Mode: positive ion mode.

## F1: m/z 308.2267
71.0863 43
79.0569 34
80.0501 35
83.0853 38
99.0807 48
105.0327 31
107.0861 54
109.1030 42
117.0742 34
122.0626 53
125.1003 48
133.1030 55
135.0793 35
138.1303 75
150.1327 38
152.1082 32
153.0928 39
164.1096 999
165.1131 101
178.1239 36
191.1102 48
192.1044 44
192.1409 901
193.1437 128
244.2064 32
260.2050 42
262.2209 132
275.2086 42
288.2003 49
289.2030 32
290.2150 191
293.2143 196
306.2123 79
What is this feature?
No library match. Ranked ion formulas (unconfirmed): C15H34NO3S+ (83% of fragment height). Precursor loses H2O to 290.2150, CH2O2 to 262.2209. Retention time: 6.3 min.

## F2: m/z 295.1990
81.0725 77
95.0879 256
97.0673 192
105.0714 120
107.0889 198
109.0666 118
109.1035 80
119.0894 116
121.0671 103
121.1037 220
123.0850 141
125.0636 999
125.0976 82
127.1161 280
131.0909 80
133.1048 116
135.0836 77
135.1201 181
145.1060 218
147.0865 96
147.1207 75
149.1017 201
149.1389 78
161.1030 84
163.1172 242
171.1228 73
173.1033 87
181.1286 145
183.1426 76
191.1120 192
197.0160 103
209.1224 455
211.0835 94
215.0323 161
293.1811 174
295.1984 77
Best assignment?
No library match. No formula scored well. Small ions: 149.1389 C5H17N4O+. Retention time: 4.3 min.

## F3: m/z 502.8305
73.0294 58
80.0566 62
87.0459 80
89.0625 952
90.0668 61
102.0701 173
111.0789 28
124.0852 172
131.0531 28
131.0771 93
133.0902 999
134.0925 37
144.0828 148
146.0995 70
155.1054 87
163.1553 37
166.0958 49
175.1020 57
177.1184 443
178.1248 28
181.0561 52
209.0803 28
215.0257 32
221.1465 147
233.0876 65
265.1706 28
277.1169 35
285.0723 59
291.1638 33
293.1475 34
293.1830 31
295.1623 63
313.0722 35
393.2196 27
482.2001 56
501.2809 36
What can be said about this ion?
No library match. No formula scored well. Small ions: 87.0459 C4H7O2+, 73.0294 C3H5O2+. Retention time: 3.9 min.

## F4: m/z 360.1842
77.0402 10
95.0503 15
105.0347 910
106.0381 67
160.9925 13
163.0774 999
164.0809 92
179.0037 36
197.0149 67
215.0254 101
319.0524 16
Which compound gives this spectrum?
[M+NH4]+ of C20H22O5; best candidate, uncertain: Di(propylene glycol) dibenzoate, CC(COCC(C)OC(=O)c1ccccc1)OC(=O)c1ccccc1. Likely class: Benzene and substituted derivatives. Estimated probability 0.62. Retention time: 6.8 min.
Candidates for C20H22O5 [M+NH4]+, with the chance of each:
Di(propylene glycol) dibenzoate, CC(COCC(C)OC(=O)c1ccccc1)OC(=O)c1ccccc1: 0.62
2-(2-benzoyloxypropoxy)propyl benzoate, CC(COC(=O)c1ccccc1)OCC(C)OC(=O)c1ccccc1: 0.14
2-(1-benzoyloxypropan-2-yloxy)propyl benzoate, CC(COC(=O)c1ccccc1)OC(C)COC(=O)c1ccccc1: 0.06
3-(3-benzoyloxypropoxy)propyl benzoate, O=C(OCCCOCCCOC(=O)c1ccccc1)c1ccccc1: 0.04
none of these: 0.14
Peak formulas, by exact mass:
105.0347 = C7H5O+
163.0774 = C10H11O2+

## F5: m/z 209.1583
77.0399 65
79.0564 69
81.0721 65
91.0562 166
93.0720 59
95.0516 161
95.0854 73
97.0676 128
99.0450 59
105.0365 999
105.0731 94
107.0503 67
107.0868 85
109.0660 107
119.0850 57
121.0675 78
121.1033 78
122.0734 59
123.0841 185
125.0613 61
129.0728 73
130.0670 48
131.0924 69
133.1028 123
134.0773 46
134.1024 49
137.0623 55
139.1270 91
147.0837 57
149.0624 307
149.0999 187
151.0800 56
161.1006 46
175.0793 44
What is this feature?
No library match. No formula scored well. Retention time: 3.2 min.

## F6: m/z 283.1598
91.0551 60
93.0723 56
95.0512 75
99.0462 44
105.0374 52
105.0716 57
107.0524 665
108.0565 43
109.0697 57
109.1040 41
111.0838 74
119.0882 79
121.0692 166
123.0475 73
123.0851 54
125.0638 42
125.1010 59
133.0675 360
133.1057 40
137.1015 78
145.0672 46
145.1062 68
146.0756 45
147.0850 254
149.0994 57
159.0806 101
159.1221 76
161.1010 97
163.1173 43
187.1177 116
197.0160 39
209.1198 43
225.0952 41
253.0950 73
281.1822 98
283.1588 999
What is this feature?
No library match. Ranked ion formulas (unconfirmed): C13H23N4OS+ (71% of fragment height). Precursor loses C6H10O4 to 137.1015. Small ions: 95.0512 C6H7O+. Retention time: 3.6 min.

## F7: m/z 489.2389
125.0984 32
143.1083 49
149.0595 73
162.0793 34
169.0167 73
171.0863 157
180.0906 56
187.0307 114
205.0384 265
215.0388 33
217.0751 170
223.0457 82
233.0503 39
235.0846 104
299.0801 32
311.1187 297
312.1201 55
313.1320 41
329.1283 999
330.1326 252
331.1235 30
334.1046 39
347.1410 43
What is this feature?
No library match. Ranked ion formulas (unconfirmed): C29H33N2O5+ (94% of fragment height). Retention time: 1.0 min.

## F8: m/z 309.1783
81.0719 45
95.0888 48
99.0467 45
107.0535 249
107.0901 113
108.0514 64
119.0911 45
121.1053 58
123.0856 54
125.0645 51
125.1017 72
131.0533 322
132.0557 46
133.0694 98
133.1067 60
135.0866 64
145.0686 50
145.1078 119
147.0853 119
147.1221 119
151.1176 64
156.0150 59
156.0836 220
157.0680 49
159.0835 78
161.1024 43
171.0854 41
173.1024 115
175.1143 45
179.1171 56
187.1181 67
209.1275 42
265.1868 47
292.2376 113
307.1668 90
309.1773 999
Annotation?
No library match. No formula scored well. Precursor loses CO2 to 265.1868. Small ions: 81.0719 C6H9+. Retention time: 4.1 min.

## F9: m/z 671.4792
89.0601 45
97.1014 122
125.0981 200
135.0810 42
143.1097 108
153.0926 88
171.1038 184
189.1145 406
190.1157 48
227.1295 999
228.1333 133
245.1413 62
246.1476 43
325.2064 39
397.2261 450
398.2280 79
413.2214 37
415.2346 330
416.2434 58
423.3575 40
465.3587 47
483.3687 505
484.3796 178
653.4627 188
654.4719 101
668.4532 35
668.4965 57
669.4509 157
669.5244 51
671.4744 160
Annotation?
Best ion formula, uncertain: C37H67O10+. Retention time: 9.0 min.
Peak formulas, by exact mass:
97.1014 = C7H13+
125.0981 = C8H13O+
135.0810 = C9H11O+
153.0926 = C9H13O2+
171.1038 = C9H15O3+
189.1145 = C9H17O4+
227.1295 = C12H19O4+
245.1413 = C12H21O5+
397.2261 = C21H33O7+
415.2346 = C21H35O8+
465.3587 = C28H49O5+
483.3687 = C28H51O6+
653.4627 = C37H65O9+
671.4744 = precursor

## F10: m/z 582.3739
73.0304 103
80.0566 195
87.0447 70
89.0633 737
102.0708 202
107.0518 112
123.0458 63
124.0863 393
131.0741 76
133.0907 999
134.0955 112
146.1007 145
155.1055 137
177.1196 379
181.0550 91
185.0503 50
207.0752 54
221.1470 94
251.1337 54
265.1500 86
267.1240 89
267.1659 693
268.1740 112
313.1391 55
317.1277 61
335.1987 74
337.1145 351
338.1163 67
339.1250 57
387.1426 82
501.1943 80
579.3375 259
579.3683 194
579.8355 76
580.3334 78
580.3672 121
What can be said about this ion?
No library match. No formula scored well. Small ions: 87.0447 C4H7O2+, 73.0304 C3H5O2+. Retention time: 4.1 min.

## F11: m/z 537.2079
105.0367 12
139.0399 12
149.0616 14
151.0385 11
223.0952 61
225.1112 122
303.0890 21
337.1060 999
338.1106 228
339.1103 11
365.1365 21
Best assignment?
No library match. Ranked ion formulas (unconfirmed): C28H34NaO9+ (96% of fragment height). Retention time: 1.5 min.

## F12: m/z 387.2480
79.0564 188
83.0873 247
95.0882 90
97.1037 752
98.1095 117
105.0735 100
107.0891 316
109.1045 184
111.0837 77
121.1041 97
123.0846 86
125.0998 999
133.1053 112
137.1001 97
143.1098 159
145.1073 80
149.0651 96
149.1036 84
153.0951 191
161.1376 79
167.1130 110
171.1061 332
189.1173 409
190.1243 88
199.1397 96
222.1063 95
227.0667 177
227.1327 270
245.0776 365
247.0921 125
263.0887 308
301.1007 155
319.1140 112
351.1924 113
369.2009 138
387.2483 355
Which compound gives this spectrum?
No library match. No formula scored well. Small ions: 83.0873 C6H11+. Retention time: 4.7 min.

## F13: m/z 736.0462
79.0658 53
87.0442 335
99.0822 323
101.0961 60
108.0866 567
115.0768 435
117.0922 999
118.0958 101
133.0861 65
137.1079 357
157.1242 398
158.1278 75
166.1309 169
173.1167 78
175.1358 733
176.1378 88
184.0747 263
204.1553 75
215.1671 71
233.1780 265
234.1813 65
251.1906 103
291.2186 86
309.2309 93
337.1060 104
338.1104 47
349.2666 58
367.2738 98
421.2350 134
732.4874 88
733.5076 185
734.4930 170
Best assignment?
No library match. No formula scored well. Small ions: 157.1242 C9H17O2+, 99.0822 C6H11O+, 87.0442 C4H7O2+. Retention time: 9.4 min.

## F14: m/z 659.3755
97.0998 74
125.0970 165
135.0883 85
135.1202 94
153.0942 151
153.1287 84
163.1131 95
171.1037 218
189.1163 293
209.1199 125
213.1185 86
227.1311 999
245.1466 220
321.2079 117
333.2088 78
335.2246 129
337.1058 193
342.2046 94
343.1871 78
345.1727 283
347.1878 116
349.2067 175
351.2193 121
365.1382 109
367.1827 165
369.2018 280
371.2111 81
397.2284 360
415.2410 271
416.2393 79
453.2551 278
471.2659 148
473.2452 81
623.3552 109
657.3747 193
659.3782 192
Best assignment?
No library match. No formula scored well. Precursor loses 2 H2O to 623.3552. Small ions: 97.0998 C7H13+. Retention time: 5.9 min.

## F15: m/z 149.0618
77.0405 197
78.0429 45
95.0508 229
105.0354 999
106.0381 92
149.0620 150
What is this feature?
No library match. Ranked ion formulas (unconfirmed): C6H13O2S+ (79% of fragment height). Retention time: 6.5 min.

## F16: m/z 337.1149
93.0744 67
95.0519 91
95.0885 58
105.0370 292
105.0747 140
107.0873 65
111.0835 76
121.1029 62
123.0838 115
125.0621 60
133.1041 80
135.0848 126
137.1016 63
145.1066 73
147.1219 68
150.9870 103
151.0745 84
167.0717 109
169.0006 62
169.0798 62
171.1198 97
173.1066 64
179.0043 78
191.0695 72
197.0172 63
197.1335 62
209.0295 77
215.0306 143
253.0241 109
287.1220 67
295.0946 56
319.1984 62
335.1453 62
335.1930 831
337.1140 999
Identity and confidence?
Best ion formula, uncertain: C17H18N2NaO4+. Another ion of the same compound would help confirm this. Retention time: 4.5 min.

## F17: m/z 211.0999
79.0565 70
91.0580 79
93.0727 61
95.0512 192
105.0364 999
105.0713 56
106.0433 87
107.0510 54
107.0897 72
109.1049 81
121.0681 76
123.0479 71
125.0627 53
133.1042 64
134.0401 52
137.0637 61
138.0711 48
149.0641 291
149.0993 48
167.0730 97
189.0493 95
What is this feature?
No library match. Ranked ion formulas (unconfirmed): C8H19O4S+ (72% of fragment height). Small ions: 95.0512 C6H7O+. Retention time: 3.5 min.

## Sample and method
Organism or sample type: Homo sapiens
Instrument: maXis
Preparation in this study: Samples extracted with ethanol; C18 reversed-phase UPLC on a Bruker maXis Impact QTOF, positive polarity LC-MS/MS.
Material: oral cavity swab
Method: C18 RP-UPLC maXis Impact positive mode
Clinical group: healthy late preterm infant
Keywords: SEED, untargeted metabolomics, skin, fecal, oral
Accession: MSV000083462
